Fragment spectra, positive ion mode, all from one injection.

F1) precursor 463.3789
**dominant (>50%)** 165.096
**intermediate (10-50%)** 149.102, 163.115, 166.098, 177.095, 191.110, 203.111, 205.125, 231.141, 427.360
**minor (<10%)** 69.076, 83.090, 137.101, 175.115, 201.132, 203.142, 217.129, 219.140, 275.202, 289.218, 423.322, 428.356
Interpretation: Ion formula probably C29H51O4+. This ion alone may not settle the call. Much of the strong signal is not assigned to this ion. Retention 8.2 min.

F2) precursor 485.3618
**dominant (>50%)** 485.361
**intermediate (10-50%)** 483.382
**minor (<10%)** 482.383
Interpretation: The ion is C29H50NaO4+. This ion alone may not settle the call. Retention 8.2 min.

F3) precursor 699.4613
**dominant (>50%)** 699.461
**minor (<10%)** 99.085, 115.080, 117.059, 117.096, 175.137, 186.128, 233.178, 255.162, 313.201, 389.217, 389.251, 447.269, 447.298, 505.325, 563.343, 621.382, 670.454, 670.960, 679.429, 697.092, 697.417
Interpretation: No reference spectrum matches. No formula scored well. Retention 8.5 min.

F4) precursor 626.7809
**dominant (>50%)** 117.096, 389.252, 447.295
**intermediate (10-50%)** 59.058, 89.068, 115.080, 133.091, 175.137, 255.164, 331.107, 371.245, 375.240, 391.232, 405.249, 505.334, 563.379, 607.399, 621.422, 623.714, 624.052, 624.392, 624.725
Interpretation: Reads as siloxane background ion. This scan alone may not settle the call. (p = 0.93). Retention 8.9 min.

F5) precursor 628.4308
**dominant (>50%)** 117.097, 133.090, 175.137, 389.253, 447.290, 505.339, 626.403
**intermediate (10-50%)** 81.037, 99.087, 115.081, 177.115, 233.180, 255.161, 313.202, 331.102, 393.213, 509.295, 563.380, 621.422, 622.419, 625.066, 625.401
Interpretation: Reads as siloxane background ion. This scan alone may not settle the call. (p = 0.93). Retention 8.9 min.

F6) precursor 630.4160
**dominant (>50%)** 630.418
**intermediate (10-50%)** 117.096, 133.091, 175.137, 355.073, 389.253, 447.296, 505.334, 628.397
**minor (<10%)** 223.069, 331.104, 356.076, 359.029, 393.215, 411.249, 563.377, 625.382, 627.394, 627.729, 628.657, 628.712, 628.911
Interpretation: Reads as siloxane background ion. This scan alone may not settle the call. (p = 0.93). Retention 8.9 min.

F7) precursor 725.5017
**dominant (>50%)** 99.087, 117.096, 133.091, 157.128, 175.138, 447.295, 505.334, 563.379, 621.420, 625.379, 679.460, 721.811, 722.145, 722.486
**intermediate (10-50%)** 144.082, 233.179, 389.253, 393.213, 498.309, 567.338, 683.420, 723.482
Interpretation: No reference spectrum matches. No formula scored well. Precursor loses C2H6O to 679.460. Small ions: 144.082 C10H10N+. Retention 9.9 min.

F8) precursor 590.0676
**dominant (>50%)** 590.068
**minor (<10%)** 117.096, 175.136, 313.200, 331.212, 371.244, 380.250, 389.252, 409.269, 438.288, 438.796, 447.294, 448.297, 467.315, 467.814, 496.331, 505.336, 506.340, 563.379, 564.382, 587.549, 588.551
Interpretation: Reads as inorganic or metal-containing ion. This scan alone may not settle the call. (p = 0.77). Retention 10.0 min.

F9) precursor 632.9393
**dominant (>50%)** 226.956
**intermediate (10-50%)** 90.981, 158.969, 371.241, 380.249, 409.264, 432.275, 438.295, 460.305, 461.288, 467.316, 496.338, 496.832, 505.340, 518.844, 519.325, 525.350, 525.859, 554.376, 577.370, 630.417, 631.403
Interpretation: Reads as inorganic or metal-containing ion. This scan alone may not settle the call. (p = 0.73). Retention 11.9 min.

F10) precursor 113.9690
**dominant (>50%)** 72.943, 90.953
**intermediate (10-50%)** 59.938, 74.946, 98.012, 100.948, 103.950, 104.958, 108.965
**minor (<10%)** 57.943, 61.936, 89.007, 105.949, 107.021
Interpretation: Reads as inorganic or metal-containing ion. (p = 0.80). Retention 12.4 min.

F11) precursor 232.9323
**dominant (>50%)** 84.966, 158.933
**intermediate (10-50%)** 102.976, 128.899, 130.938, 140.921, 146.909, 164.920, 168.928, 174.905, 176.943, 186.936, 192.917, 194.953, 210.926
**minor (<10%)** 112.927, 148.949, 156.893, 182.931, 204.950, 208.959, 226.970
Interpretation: Reads as inorganic or metal-containing ion. (p = 0.80). Retention 12.5 min.

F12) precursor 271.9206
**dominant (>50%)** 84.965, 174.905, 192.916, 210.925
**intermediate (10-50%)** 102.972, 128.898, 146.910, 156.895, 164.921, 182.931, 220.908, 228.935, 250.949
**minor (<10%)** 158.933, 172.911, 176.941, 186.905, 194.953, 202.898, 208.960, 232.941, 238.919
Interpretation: Reads as inorganic or metal-containing ion. (p = 0.80). Retention 12.5 min.

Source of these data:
Organism or sample type: Mus musculus
Acquired on: impact
Preparation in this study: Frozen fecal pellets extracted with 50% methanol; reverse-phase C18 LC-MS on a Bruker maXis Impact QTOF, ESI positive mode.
Infection phase: post
Material: feces
Treatment: Trypanosoma cruzi infection (CL+Luc)
Time: day 17 post-infection
Health: Chagas disease (infected)
Latitude and longitude as deposited: 32.84 N, 117.26 W
Method: LC-MS C18 positive ESI, maXis Impact
Extract: 50% methanol
